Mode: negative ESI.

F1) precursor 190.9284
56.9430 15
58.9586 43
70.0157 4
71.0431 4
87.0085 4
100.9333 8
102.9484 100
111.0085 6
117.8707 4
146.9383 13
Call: Likely inorganic or metal-containing ion. (p = 0.80). tR 547 s. Collision energy 35.

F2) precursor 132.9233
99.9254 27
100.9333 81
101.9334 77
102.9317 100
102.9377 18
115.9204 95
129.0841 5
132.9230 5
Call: Likely inorganic or metal-containing ion. (p = 0.80). tR 549 s. Collision energy 35.

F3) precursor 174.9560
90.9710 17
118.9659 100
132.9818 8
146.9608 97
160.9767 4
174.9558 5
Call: Probably not a sample metabolite as such: calcium adduct ion, CaC3H3O6-. (p = 0.89). tR 545 s. Collision energy 35.

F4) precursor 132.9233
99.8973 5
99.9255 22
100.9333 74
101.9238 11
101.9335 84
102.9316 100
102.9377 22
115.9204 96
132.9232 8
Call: Likely inorganic or metal-containing ion. (p = 0.80). tR 543 s. Collision energy 35.

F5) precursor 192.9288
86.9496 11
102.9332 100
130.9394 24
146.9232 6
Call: Likely inorganic or metal-containing ion. (p = 0.80). tR 547 s. Collision energy 35.

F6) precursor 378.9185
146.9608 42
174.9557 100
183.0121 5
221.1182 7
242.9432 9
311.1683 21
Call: Likely inorganic or metal-containing ion. (p = 0.80). tR 544 s. Collision energy 35.

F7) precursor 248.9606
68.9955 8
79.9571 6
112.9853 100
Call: Likely inorganic or metal-containing ion. This scan alone may not settle the call. (p = 0.78). tR 543 s. Collision energy 35.

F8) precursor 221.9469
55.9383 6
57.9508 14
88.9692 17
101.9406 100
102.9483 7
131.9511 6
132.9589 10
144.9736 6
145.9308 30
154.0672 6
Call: Likely inorganic or metal-containing ion. (p = 0.80). tR 545 s. Collision energy 35.

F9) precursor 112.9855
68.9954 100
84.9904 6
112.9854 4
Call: [M-H]- of C2HF3O2, probably Trifluoroacetic acid, O=C(O)C(F)(F)F. (p = 0.81). tR 546 s. Collision energy 35.
Ranked candidates for C2HF3O2 [M-H]-: Trifluoroacetic acid, O=C(O)C(F)(F)F 81%; not listed 19%
Peak formulas, by exact mass: 112.9854 = precursor; 84.9904 = CF3O- loss of CO; 68.9954 = CF3- loss of CO2

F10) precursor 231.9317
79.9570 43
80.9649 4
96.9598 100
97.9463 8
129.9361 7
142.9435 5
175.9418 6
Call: Likely inorganic or metal-containing ion. (p = 0.80) The spectrum may be mixed. tR 544 s. Collision energy 35.

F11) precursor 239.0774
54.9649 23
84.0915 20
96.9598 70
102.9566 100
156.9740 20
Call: Ion formula probably C8H15O8-. This scan alone may not settle the call. Some main peaks are unassigned, so the spectrum may be mixed. tR 547 s. Collision energy 35.

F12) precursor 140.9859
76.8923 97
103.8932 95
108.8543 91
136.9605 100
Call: Likely inorganic or metal-containing ion. (p = 0.65). tR 546 s. Collision energy 35.

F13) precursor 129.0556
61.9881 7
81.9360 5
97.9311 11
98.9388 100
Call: Ion formula probably C6H9O3-. This scan alone may not settle the call. Some main peaks are unassigned, so the spectrum may be mixed. The spectrum may be mixed. tR 546 s. Collision energy 35.

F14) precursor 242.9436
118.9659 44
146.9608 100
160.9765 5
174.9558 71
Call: Likely inorganic or metal-containing ion. (p = 0.80). tR 548 s. Collision energy 35.

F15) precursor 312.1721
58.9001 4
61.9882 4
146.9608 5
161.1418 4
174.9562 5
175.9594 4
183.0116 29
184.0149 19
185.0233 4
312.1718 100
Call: Composition C17H27O3S-; not identified further. What was isolated is the M+1 isotope of that ion. tR 546 s. Collision energy 35.

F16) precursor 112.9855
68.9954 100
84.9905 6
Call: [M-H]- of C2HF3O2, probably Trifluoroacetic acid, O=C(O)C(F)(F)F. (p = 0.81). tR 543 s. Collision energy 35.
Ranked candidates for C2HF3O2 [M-H]-: Trifluoroacetic acid, O=C(O)C(F)(F)F 81%; not listed 19%
Peak formulas, by exact mass: 84.9905 = CF3O- loss of CO; 68.9954 = CF3- loss of CO2

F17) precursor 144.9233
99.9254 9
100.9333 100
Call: Likely inorganic or metal-containing ion. (p = 0.80). tR 544 s. Collision energy 35.

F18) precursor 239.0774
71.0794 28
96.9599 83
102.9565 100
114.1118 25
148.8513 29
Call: Ion formula probably C8H15O8-. This scan alone may not settle the call. Some main peaks are unassigned, so the spectrum may be mixed. tR 542 s. Collision energy 35.

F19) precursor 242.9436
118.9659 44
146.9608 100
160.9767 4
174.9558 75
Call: Likely inorganic or metal-containing ion. This scan alone may not settle the call. (p = 0.78). tR 543 s. Collision energy 35.

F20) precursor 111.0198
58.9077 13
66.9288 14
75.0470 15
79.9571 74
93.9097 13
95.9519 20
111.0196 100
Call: Likely inorganic or metal-containing ion. (p = 0.65). tR 547 s. Collision energy 35.

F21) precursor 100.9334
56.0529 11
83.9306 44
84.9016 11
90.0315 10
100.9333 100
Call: Likely inorganic or metal-containing ion. (p = 0.65). tR 545 s. Collision energy 35.

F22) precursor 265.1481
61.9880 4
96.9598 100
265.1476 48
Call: [M-H]- of C12H26O4S; probably Dodecyl sulfate, CCCCCCCCCCCCOS(=O)(=O)O or a near isomer. (p = 0.73). tR 547 s. Collision energy 35.
Ranked candidates for C12H26O4S [M-H]-: Dodecyl sulfate, CCCCCCCCCCCCOS(=O)(=O)O 73%; not listed 27%
Peak formulas, by exact mass: 265.1476 = precursor; 96.9598 = HO4S-

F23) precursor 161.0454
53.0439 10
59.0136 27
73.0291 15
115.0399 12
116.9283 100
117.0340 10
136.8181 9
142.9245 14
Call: Likely inorganic or metal-containing ion. (p = 0.80). tR 548 s. Collision energy 35.

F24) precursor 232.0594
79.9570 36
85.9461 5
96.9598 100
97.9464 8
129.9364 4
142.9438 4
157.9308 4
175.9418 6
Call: Likely inorganic or metal-containing ion. (p = 0.80) The spectrum may be mixed. tR 545 s. Collision energy 35.

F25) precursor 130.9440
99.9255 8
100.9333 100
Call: Likely inorganic or metal-containing ion. (p = 0.80). tR 548 s. Collision energy 35.

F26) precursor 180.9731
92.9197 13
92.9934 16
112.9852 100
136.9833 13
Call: [M-H+HCOONa]- of C2HF3O2, probably Trifluoroacetic acid, O=C(O)C(F)(F)F. Another ion of the same compound would help confirm this. (p = 0.73) The spectrum may be mixed. tR 543 s. Collision energy 35.
Peak formulas, by exact mass: 136.9833 = C2HF3NaO2- loss of CO2; 112.9852 = C2F3O2- loss of CHNaO2

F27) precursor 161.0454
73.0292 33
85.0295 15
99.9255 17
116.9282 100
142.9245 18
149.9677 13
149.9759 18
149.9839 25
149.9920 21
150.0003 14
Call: Likely inorganic or metal-containing ion. (p = 0.80). tR 542 s. Collision energy 35.

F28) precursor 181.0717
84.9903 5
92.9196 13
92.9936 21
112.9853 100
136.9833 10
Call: Ion formula probably C6H13O6-. Some main peaks are unassigned, so the spectrum may be mixed. tR 545 s. Collision energy 35.

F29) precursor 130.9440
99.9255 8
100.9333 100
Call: Likely inorganic or metal-containing ion. (p = 0.80). tR 543 s. Collision energy 35.

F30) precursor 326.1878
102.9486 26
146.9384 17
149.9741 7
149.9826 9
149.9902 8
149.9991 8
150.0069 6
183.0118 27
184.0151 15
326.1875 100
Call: Composition C18H29O3S-; not identified further. What was isolated is the M+1 isotope of that ion. tR 544 s. Collision energy 35.

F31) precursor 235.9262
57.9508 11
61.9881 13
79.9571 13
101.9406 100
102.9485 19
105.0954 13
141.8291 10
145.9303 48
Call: Likely inorganic or metal-containing ion. (p = 0.80). tR 542 s. Collision energy 35.

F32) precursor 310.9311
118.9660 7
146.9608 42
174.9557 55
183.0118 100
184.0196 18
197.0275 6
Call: Likely inorganic or metal-containing ion. This scan alone may not settle the call. (p = 0.78) The spectrum may be mixed. tR 545 s. Collision energy 35.

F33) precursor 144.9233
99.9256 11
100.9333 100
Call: Likely inorganic or metal-containing ion. (p = 0.80). tR 549 s. Collision energy 35.

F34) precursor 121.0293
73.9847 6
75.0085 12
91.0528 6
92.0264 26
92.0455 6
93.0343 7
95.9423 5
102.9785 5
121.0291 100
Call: Composition C7H5O2-; not identified further. This scan alone may not settle the call. tR 544 s. Collision energy 35.

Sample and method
Organism or sample type: Homo sapiens
Instrument: Thermo Fusion Tribrid Orbitrap
Study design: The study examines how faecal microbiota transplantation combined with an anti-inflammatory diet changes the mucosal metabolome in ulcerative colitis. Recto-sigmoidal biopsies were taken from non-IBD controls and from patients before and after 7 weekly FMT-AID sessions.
Clinical group: ulcerative colitis
Treatment: before FMT-AID
Material: colon biopsy
Run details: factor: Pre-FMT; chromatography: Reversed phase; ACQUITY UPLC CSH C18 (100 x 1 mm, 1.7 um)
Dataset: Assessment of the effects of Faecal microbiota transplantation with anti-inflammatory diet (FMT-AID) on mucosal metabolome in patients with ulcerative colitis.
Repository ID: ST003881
